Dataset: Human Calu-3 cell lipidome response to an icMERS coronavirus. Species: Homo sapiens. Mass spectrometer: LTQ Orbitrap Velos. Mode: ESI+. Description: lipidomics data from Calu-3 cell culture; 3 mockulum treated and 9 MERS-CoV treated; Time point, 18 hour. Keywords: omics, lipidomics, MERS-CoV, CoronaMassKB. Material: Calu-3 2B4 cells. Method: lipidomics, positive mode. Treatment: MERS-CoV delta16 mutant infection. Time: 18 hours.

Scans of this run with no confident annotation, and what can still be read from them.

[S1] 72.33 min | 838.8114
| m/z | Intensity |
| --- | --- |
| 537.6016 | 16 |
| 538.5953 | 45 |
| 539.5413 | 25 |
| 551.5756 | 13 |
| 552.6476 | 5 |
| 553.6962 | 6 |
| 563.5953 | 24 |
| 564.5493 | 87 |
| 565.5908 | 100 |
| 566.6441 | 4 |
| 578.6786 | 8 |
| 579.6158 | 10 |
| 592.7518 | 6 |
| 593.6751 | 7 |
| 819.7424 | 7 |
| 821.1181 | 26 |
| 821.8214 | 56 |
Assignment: Best ion formula, uncertain: C53H106NO5+. The selected precursor is its M+2 isotope peak. (p = 0.75)

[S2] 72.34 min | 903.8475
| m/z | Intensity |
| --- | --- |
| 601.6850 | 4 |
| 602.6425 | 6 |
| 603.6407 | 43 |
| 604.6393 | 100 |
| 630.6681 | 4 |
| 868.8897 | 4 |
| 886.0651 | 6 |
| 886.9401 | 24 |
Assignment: Best ion formula, uncertain: C57H111N2O5+. Another ion of the same compound would help confirm this. (p = 0.57).
Peak formulas, by exact mass: 604.6393 = C41H82NO+

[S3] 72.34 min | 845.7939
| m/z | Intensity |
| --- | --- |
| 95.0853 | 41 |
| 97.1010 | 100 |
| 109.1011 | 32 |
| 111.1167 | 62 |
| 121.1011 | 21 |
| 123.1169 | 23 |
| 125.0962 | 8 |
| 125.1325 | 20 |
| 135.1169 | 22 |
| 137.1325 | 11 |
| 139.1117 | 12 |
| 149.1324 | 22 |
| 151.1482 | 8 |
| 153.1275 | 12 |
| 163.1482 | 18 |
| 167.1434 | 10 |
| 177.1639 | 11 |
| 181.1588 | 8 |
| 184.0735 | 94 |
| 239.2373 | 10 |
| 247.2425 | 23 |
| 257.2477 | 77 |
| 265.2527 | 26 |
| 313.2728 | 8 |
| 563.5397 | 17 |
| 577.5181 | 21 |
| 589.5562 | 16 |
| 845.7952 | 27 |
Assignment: Fragments with one fitting formula: 167.1434 C11H19O+, 163.1482 C12H19+, 153.1275 C10H17O+, 151.1482 C11H19+, 149.1324 C11H17+, 139.1117 C9H15O+, 137.1325 C10H17+, 135.1169 C10H15+, 125.1325 C9H17+, 125.0962 C8H13O+, 123.1169 C9H15+, 121.1011 C9H13+, 111.1167 C8H15+, 109.1011 C8H13+, 97.1010 C7H13+, 95.0853 C7H11+.

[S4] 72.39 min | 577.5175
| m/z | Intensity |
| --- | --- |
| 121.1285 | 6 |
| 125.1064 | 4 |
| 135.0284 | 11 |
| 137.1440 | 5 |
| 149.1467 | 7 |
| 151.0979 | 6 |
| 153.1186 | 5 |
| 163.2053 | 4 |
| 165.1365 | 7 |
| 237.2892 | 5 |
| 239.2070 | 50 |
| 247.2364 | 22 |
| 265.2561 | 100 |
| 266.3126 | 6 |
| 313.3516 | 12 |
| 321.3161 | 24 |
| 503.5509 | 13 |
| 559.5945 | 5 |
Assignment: Best ion formula, uncertain: C37H69O4+. Some main peaks are unassigned, so the spectrum may be mixed.

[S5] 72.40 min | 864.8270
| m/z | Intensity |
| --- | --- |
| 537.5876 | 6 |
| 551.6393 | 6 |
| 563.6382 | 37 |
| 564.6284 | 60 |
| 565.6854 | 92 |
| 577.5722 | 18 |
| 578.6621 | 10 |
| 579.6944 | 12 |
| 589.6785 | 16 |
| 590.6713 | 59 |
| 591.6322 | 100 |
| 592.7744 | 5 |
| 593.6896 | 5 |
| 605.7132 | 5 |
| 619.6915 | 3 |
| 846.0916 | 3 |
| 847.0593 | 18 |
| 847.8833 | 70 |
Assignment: Best ion formula, uncertain: C55H108NO5+. The selected precursor is its M+2 isotope peak.

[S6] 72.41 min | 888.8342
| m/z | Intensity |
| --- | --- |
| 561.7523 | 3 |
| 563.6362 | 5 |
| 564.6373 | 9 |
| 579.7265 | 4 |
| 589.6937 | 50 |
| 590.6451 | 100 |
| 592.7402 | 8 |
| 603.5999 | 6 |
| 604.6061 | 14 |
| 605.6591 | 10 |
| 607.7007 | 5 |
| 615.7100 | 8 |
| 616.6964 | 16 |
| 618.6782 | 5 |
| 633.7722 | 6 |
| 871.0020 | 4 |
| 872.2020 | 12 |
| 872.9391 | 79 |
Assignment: Best ion formula, uncertain: C57H110NO5+. A better scan would help confirm this.

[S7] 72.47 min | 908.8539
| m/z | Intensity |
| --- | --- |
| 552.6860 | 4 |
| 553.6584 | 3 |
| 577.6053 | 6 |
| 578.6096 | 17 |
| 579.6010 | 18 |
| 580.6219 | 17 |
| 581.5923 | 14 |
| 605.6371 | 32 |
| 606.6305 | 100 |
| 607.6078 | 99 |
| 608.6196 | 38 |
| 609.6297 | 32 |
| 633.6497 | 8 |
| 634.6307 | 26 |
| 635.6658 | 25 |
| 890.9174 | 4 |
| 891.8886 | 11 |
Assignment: The ion is C57H112NO6+. The selected precursor is its M+2 isotope peak.

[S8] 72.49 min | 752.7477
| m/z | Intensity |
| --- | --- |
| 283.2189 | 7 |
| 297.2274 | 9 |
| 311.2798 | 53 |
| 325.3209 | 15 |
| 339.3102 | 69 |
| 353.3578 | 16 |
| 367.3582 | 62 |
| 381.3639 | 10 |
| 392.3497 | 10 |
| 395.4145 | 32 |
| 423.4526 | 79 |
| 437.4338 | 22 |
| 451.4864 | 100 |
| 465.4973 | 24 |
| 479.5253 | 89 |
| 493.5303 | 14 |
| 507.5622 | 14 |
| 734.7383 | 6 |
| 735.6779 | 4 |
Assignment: Best ion formula, uncertain: C48H98NO4+.
